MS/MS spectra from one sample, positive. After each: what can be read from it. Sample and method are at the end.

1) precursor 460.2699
460.270  100 (C26H38NO6+ precursor); 443.207  31; 415.213  64 (C24H31O6+ loss of C2H7N); 281.137  8 (C15H21O5+); 135.080  13 (C9H11O+);
119.085  52 (C9H11+)
Best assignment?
Ion formula probably C26H38NO6+. Retention 0.7 min.

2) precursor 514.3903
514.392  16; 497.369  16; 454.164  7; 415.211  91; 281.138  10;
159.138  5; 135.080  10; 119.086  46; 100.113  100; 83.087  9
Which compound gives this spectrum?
Fragments with one fitting formula: 119.086 C9H11+, 100.113 C6H14N+. No formula scored well. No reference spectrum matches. Retention 0.7 min.

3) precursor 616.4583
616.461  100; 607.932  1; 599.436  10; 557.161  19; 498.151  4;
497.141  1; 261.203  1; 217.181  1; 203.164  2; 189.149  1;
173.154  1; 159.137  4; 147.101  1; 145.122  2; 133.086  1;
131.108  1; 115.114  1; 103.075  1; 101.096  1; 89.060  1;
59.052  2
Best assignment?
Fragments with one fitting formula: 173.154 C10H21O2+, 89.060 C4H9O2+. No formula scored well. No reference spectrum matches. Retention 0.8 min.

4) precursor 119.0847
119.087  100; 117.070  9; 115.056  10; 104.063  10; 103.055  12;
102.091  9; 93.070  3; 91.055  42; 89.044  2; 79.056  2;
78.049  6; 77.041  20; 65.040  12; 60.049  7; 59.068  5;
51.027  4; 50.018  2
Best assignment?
Ion formula probably C9H11+. May be an in-source fragment. Retention 0.8 min.

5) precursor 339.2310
339.234  96 (C23H31O2+ precursor); 321.247  4; 304.236  18; 283.169  100 (C19H23O2+ loss of C4H8); 256.963  6;
175.111  7 (C12H15O+); 158.994  5; 147.117  10 (C11H15+); 133.101  6 (C10H13+); 133.065  8 (C9H9O+);
121.101  10 (C9H13+); 119.087  5 (C9H11+); 105.072  4
Annotation?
Ion formula probably C23H31O2+. Retention 0.8 min.

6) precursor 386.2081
386.210  19 (C19H33NO5P+ precursor); 369.183  100 (C19H30O5P+ loss of NH3); 313.120  90 (C15H22O5P+ loss of C4H11N); 257.056  10 (C11H14O5P+); 175.015  5 (C6H8O4P+);
83.051  8
What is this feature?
Ion formula probably C19H33NO5P+. Retention 0.8 min.

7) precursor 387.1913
387.193  100 (C21H27N2O5+ precursor); 370.185  80; 369.206  3; 331.130  77 (C17H19N2O5+ loss of C4H8); 314.125  57 (C17H18N2O4+•);
313.120  17 (C17H17N2O4+ loss of C4H10O); 275.071  8; 258.064  4; 231.081  5; 227.043  3;
175.016  35; 173.131  3; 105.072  4; 83.050  7 (C5H7O+)
Identity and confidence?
Ion formula probably C21H27N2O5+. Another ion of the same compound would help confirm this. Retention 0.8 min.

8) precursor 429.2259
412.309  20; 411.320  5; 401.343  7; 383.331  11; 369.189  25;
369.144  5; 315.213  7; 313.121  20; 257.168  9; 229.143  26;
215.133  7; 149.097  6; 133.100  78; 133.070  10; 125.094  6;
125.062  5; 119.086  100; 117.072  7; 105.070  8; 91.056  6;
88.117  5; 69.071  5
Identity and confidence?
Fragments with one fitting formula: 119.086 C9H11+, 105.070 C8H9+, 69.071 C5H9+. No formula scored well. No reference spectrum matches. Retention 0.8 min.

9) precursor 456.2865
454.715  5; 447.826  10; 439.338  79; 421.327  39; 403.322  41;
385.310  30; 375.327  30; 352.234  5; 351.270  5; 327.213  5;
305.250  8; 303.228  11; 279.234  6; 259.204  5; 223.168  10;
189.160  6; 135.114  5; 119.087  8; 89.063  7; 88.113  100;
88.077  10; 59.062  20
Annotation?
Fragments with one fitting formula: 119.087 C9H11+, 88.113 C5H14N+. No formula scored well. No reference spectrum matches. Retention 0.8 min.

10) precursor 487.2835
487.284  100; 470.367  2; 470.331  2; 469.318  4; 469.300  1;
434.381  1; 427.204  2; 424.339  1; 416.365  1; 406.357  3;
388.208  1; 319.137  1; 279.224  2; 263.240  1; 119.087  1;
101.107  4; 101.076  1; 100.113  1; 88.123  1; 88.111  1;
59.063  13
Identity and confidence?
Fragments with one fitting formula: 101.107 C5H13N2+, 88.111 C5H14N+. No formula scored well. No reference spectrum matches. Retention 0.8 min.

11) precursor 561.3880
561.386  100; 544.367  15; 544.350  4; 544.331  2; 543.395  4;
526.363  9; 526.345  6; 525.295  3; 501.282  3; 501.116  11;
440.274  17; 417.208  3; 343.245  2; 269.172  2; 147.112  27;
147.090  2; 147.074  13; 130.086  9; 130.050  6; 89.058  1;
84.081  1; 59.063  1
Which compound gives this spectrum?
Fragments with one fitting formula: 147.112 C6H15N2O2+, 130.050 C5H8NO3+, 84.081 C5H10N+. No formula scored well. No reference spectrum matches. Retention 0.8 min.

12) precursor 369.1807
369.182  69 (C21H25N2O4+ precursor); 313.120  100 (C17H17N2O4+ loss of C4H8); 257.059  10; 227.047  4; 175.015  6;
173.096  7 (C12H13O+); 133.065  6 (C9H9O+); 83.051  9
Best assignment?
Ion formula probably C21H25N2O4+. Retention 0.8 min.

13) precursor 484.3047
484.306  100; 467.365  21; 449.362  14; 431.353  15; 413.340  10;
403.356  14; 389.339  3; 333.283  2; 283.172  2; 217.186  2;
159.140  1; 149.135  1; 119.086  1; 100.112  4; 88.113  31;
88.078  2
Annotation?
Fragments with one fitting formula: 100.112 C6H14N+, 88.113 C5H14N+. No formula scored well. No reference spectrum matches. Retention 0.8 min.

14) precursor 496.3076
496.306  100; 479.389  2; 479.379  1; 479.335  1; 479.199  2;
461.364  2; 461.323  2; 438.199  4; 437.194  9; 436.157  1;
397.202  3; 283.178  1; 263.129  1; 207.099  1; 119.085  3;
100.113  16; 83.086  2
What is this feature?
Fragments with one fitting formula: 119.085 C9H11+, 100.113 C6H14N+, 83.086 C6H11+. No formula scored well. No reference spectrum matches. Retention 0.8 min.

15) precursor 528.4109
528.409  100 (C26H58NO9+ precursor); 511.387  25 (C26H55O9+ loss of NH3); 511.331  1; 493.387  4; 475.370  2;
468.127  2; 457.383  1; 439.367  1; 429.224  2; 415.208  4;
345.277  2; 319.249  1; 279.221  1; 217.179  4 (C12H25O3+); 203.168  2;
173.152  2; 159.138  4 (C9H19O2+); 145.122  1 (C8H17O2+); 119.084  3; 115.113  2;
100.113  4; 59.051  2
Annotation?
[M+NH4]+ of C26H54O9; a weak lead is CCCCCCCCCCOCCOCCOCCOCCOCCOCCOCCOCCO or something close to it. A better scan would help confirm this. Retention 0.8 min.
Ranked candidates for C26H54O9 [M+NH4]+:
  CCCCCCCCCCOCCOCCOCCOCCOCCOCCOCCOCCO, p=0.52
  other, p=0.48

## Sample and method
Organism: Homo sapiens
Study design: Postmortem serum from infants who died of Sudden Infant Death Syndrome was compared with control infants by lipidomics. Pooled plasma, experiment pool and lipid standard runs serve as quality and reference samples.
Sample metadata: clinical group: Sudden Infant Death Syndrome; material: postmortem serum; method: positive mode
Title: Metabolomics Workbench ST000673 - GNPS - Lipidomics in (SIDS) Sudden Infant Death Syndrome
